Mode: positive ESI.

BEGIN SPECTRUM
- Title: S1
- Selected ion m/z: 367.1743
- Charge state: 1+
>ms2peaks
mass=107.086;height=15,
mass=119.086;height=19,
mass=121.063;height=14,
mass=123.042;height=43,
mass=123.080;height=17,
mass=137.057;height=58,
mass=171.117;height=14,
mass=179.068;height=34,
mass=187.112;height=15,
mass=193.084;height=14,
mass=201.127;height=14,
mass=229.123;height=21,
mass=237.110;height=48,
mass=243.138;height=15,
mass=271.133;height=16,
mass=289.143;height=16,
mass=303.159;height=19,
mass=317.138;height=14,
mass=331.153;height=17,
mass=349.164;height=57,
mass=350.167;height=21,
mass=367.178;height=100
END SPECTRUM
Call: Likely formula C19H26O7 ([M+H]+, ion C19H27O7+). A better scan would help confirm this. Estimated probability 0.79. Eluted at 7.4 min.
Annotated peaks: 367.178 = C19H27O7+ (precursor); 349.164 = C19H25O6+; 331.153 = C19H23O5+; 317.138 = C18H21O5+; 303.159 = C18H23O4+; 289.143 = C17H21O4+; 271.133 = C17H19O3+; 243.138 = C16H19O2+; 229.123 = C15H17O2+; 201.127 = C14H17O+; 187.112 = C13H15O+; 171.117 = C13H15+; 119.086 = C9H11+; 107.086 = C8H11+

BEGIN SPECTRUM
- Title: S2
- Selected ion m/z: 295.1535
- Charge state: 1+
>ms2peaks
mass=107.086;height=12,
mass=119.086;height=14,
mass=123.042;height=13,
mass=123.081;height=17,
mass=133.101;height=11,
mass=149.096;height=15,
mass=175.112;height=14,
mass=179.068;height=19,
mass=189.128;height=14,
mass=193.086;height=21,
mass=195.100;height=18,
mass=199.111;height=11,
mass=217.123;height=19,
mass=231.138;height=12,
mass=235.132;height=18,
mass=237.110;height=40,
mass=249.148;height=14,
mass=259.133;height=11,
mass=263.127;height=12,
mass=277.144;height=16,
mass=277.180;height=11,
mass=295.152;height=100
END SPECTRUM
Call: Losses from the precursor: H2O to 277.144, CH2O2 to 249.148, C2H4O2 to 235.132, C6H10O4 to 149.096. By mass alone: 149.096 C10H13O+, 133.101 C10H13+, 119.086 C9H11+, 107.086 C8H11+. Eluted at 7.6 min.

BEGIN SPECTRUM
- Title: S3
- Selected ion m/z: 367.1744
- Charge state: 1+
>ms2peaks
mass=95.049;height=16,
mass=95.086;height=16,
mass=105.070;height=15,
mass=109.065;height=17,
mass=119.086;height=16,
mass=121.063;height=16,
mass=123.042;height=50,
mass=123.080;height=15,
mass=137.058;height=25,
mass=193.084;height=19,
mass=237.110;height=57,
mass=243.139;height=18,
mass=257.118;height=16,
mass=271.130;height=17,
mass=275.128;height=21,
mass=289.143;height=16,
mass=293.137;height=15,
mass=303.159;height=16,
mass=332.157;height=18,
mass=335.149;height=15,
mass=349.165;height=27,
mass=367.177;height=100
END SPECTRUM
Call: Best ion formula, uncertain: C19H27O7+. A better scan would help confirm this. Estimated probability 0.83. Eluted at 7.2 min.
Annotated peaks: 367.177 = C19H27O7+ (precursor); 349.165 = C19H25O6+; 335.149 = C18H23O6+; 303.159 = C18H23O4+; 289.143 = C17H21O4+; 275.128 = C16H19O4+; 257.118 = C16H17O3+; 243.139 = C16H19O2+; 119.086 = C9H11+; 109.065 = C7H9O+; 105.070 = C8H9+; 95.086 = C7H11+; 95.049 = C6H7O+

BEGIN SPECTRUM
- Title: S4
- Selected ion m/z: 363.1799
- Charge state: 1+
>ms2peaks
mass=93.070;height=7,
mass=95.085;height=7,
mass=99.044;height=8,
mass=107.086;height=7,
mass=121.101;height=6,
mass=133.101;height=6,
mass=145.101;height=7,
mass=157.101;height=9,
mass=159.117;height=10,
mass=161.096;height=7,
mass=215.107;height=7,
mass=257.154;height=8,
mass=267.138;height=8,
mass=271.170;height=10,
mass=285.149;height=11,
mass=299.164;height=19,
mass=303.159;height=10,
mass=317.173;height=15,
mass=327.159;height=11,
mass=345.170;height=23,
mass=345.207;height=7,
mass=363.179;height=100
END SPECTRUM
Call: Likely formula C20H26O6 ([M+H]+, ion C20H27O6+). Estimated probability 0.83. Eluted at 7.5 min.
Annotated peaks: 363.179 = C20H27O6+ (precursor); 345.170 = C20H25O5+; 327.159 = C20H23O4+; 303.159 = C18H23O4+; 299.164 = C19H23O3+; 285.149 = C18H21O3+; 271.170 = C18H23O2+; 267.138 = C18H19O2+; 257.154 = C17H21O2+; 215.107 = C14H15O2+; 161.096 = C11H13O+; 159.117 = C12H15+; 157.101 = C12H13+; 145.101 = C11H13+; 133.101 = C10H13+; 121.101 = C9H13+; 107.086 = C8H11+; 99.044 = C5H7O2+; 95.085 = C7H11+; 93.070 = C7H9+

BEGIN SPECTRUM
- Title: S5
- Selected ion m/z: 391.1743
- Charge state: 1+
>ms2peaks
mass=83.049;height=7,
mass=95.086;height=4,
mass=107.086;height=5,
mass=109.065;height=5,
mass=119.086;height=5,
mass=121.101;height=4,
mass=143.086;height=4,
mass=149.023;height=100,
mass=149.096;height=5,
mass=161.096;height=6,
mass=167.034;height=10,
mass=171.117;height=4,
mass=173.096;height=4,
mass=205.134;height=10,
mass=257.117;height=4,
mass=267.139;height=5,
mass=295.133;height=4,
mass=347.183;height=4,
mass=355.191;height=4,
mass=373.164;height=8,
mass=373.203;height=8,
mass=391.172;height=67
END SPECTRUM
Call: Candidate ion formulas, none certain: C21H27O7+ 0.81; C20H24N4NaO3+ 0.10. Top candidate: [M+H]+ of C21H26O7. Assuming C21H27O7+: peaks explained: 373.164 C21H25O6+, 295.133 C19H19O3+, 267.139 C18H19O2+, 257.117 C16H17O3+, 171.117 C13H15+, 167.034 C8H7O4+, 161.096 C11H13O+, 149.096 C10H13O+, 149.023 C8H5O3+, 143.086 C11H11+, 121.101 C9H13+, 119.086 C9H11+, 109.065 C7H9O+, 107.086 C8H11+, 95.086 C7H11+, 83.049 C5H7O+. Eluted at 7.6 min.

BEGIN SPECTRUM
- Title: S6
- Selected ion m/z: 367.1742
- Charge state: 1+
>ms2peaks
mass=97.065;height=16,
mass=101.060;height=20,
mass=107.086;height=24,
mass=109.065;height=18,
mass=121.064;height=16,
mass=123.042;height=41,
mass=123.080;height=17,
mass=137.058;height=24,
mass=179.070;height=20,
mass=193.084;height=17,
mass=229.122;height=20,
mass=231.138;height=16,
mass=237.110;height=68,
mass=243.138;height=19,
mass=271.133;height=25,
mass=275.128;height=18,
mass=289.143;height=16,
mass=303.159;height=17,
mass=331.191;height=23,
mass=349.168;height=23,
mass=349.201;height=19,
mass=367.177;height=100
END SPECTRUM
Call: Likely formula C19H26O7 ([M+H]+, ion C19H27O7+). A better scan would help confirm this. Estimated probability 0.85. Eluted at 7.5 min.
Annotated peaks: 367.177 = C19H27O7+ (precursor); 303.159 = C18H23O4+; 289.143 = C17H21O4+; 275.128 = C16H19O4+; 271.133 = C17H19O3+; 243.138 = C16H19O2+; 231.138 = C15H19O2+; 229.122 = C15H17O2+; 179.070 = C10H11O3+; 109.065 = C7H9O+; 107.086 = C8H11+; 101.060 = C5H9O2+; 97.065 = C6H9O+

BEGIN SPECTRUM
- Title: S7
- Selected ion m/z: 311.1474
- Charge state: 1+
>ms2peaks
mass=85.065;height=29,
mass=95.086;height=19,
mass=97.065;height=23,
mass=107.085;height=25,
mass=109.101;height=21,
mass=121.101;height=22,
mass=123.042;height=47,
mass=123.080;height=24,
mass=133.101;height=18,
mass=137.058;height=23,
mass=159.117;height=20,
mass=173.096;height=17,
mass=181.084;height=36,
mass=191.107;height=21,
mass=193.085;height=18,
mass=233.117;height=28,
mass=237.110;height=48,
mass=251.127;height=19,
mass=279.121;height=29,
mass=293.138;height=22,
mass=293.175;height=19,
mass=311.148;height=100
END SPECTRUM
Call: Best ion formula, uncertain: C14H24NaO6+. A better scan would help confirm this. Estimated probability 0.80. Eluted at 7.6 min.
Annotated peaks: 311.148 = C14H24NaO6+ (precursor); 279.121 = C13H20NaO5+; 251.127 = C14H19O4+; 237.110 = C11H18NaO4+; 233.117 = C14H17O3+; 191.107 = C12H15O2+; 181.084 = C8H14NaO3+; 173.096 = C12H13O+; 159.117 = C12H15+; 137.058 = C6H10NaO2+; 133.101 = C10H13+; 123.042 = C5H8NaO2+; 121.101 = C9H13+; 109.101 = C8H13+; 107.085 = C8H11+; 97.065 = C6H9O+; 95.086 = C7H11+; 85.065 = C5H9O+

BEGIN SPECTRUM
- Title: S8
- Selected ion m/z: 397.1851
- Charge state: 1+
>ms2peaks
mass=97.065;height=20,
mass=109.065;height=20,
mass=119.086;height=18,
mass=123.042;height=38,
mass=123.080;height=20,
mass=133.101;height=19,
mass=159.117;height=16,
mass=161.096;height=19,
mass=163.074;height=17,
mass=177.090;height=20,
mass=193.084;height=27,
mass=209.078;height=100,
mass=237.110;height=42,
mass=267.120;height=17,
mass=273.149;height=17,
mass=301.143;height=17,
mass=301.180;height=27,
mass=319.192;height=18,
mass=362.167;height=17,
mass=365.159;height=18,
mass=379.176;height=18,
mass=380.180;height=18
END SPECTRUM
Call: Likely formula C18H30O8 ([M+Na]+, ion C18H30NaO8+). A better scan would help confirm this. Estimated probability 0.74. Eluted at 7.6 min.
Annotated peaks: 380.180 = C18H29NaO7+•; 301.143 = C18H21O4+; 273.149 = C17H21O3+; 267.120 = C12H20NaO5+; 237.110 = C11H18NaO4+; 209.078 = C9H14NaO4+; 193.084 = C9H14NaO3+; 177.090 = C9H14NaO2+; 161.096 = C11H13O+; 159.117 = C12H15+; 133.101 = C10H13+; 123.042 = C5H8NaO2+; 119.086 = C9H11+; 109.065 = C7H9O+; 97.065 = C6H9O+

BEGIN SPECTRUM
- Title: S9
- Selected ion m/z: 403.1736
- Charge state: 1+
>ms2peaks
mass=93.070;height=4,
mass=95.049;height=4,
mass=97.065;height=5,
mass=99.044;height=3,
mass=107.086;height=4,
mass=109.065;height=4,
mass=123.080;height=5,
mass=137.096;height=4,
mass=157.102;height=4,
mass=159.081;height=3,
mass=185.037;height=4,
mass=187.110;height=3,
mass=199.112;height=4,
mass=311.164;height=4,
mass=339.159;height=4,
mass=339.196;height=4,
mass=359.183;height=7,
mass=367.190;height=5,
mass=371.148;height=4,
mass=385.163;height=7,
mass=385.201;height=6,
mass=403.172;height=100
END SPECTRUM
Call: Best ion formula, uncertain: C20H28NaO7+. A better scan would help confirm this. Estimated probability 0.72. Eluted at 7.3 min.
Annotated peaks: 403.172 = C20H28NaO7+ (precursor); 385.163 = C20H26NaO6+; 371.148 = C19H24NaO6+; 359.183 = C19H28NaO5+; 311.164 = C20H23O3+; 199.112 = C14H15O+; 187.110 = C11H16NaO+; 159.081 = C11H11O+; 157.102 = C12H13+; 137.096 = C9H13O+; 109.065 = C7H9O+; 107.086 = C8H11+; 99.044 = C5H7O2+; 97.065 = C6H9O+; 95.049 = C6H7O+; 93.070 = C7H9+

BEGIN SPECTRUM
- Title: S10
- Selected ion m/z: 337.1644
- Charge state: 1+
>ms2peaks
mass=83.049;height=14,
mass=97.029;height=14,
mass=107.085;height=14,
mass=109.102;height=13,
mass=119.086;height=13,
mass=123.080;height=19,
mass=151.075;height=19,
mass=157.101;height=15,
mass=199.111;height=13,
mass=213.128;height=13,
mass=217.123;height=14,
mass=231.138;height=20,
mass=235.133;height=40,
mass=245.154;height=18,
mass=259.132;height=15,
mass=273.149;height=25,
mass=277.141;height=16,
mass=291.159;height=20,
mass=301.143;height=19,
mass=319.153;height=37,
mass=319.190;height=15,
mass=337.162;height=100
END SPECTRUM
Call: Losses from the precursor: H2O to 319.153, 2 H2O to 301.143, CH2O2 to 291.159, CH2O2 + H2O to 273.149. By mass alone: 157.101 C12H13+, 151.075 C9H11O2+, 119.086 C9H11+, 109.102 C8H13+, 107.085 C8H11+, 97.029 C5H5O2+, 83.049 C5H7O+. Eluted at 7.3 min.

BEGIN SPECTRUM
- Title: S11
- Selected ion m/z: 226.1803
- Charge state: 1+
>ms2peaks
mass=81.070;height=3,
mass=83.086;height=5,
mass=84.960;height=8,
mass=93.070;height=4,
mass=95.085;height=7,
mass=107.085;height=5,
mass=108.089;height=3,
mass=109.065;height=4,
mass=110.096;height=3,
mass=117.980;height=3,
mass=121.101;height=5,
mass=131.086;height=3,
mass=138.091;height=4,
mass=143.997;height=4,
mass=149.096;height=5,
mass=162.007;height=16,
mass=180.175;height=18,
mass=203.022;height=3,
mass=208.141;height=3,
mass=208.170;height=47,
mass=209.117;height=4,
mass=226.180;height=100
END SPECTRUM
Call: Likely formula C13H23NO2 ([M+H]+, ion C13H24NO2+). Estimated probability 0.79. Eluted at 7.5 min.
Annotated peaks: 226.180 = C13H24NO2+ (precursor); 208.170 = C13H22NO+; 180.175 = C12H22N+; 149.096 = C10H13O+; 138.091 = C8H12NO+; 131.086 = C10H11+; 121.101 = C9H13+; 110.096 = C7H12N+; 109.065 = C7H9O+; 107.085 = C8H11+; 95.085 = C7H11+; 93.070 = C7H9+; 83.086 = C6H11+; 81.070 = C6H9+

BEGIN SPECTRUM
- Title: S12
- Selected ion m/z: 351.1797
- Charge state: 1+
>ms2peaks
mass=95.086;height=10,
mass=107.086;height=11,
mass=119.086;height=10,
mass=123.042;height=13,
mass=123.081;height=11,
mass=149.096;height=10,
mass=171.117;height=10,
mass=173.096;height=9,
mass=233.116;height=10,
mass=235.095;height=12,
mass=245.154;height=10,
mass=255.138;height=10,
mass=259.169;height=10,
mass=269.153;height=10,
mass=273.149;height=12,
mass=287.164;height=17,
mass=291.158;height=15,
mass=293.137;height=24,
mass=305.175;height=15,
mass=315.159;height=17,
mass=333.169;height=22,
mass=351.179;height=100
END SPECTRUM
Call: Likely formula C19H26O6 ([M+H]+, ion C19H27O6+). Estimated probability 0.83. Eluted at 7.5 min.
Annotated peaks: 351.179 = C19H27O6+ (precursor); 333.169 = C19H25O5+; 315.159 = C19H23O4+; 305.175 = C18H25O4+; 287.164 = C18H23O3+; 273.149 = C17H21O3+; 269.153 = C18H21O2+; 259.169 = C17H23O2+; 255.138 = C17H19O2+; 245.154 = C16H21O2+; 173.096 = C12H13O+; 171.117 = C13H15+; 149.096 = C10H13O+; 119.086 = C9H11+; 107.086 = C8H11+; 95.086 = C7H11+

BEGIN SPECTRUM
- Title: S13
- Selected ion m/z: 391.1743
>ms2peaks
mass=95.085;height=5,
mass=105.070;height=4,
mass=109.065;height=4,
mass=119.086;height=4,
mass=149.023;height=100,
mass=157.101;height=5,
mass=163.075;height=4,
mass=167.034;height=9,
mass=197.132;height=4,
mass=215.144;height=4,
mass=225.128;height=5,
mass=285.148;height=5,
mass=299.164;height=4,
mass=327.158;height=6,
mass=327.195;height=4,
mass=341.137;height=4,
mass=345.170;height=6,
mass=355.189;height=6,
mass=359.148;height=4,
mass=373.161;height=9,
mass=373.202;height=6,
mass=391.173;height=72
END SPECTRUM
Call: Candidate ion formulas, none certain: C21H27O7+ 0.78; C16H28ClN4O5+ 0.09. Top candidate: [M+H]+ of C21H26O7. Assuming C21H27O7+: fragment formulas: 345.170 C20H25O5+, 327.158 C20H23O4+, 285.148 C18H21O3+, 225.128 C16H17O+, 167.034 C8H7O4+, 157.101 C12H13+, 149.023 C8H5O3+, 119.086 C9H11+, 95.085 C7H11+. Eluted at 7.3 min.

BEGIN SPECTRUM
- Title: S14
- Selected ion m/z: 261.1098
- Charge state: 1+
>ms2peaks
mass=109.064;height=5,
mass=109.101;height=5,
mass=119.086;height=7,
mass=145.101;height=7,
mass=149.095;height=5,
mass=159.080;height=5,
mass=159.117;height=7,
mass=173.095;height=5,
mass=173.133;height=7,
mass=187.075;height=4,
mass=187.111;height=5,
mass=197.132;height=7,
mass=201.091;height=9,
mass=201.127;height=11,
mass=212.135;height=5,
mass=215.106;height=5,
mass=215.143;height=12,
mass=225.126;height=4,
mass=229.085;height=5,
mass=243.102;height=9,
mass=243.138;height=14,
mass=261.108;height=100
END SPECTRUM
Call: By mass alone: 159.117 C12H15+, 145.101 C11H13+, 119.086 C9H11+, 109.101 C8H13+, 109.064 C7H9O+. Eluted at 7.4 min.

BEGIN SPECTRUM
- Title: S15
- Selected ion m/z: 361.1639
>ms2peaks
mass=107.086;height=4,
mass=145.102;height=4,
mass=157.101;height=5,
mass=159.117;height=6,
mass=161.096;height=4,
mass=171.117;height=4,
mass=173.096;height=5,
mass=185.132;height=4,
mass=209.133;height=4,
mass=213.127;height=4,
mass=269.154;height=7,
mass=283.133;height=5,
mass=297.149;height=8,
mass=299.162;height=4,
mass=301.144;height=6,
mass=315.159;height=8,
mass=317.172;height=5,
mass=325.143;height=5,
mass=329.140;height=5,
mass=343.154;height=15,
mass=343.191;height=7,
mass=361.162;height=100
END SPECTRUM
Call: Losses from the precursor: H2O to 343.154, CH2O2 to 315.159, C2H4O2 to 301.144, CH2O2 + H2O to 297.149. Candidate ion formulas, none certain: C20H25O6+ 0.89. Top candidate: [M+H]+ of C20H24O6. Assuming C20H25O6+: assigned ions: 343.154 C20H23O5+, 325.143 C20H21O4+, 315.159 C19H23O4+, 301.144 C18H21O4+, 297.149 C19H21O3+, 283.133 C18H19O3+, 269.154 C18H21O2+, 213.127 C15H17O+, 209.133 C16H17+, 185.132 C14H17+, 173.096 C12H13O+, 171.117 C13H15+, 161.096 C11H13O+, 159.117 C12H15+, 157.101 C12H13+, 145.102 C11H13+, 107.086 C8H11+. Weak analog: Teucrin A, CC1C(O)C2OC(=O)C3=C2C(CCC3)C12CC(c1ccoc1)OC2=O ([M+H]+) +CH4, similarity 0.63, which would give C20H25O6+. Eluted at 7.2 min.

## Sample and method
Source given for the study: environmental samples
Instrument: Q Exactive
Material: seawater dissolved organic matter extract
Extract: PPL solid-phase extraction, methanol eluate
Setting: dark incubation experiment
Data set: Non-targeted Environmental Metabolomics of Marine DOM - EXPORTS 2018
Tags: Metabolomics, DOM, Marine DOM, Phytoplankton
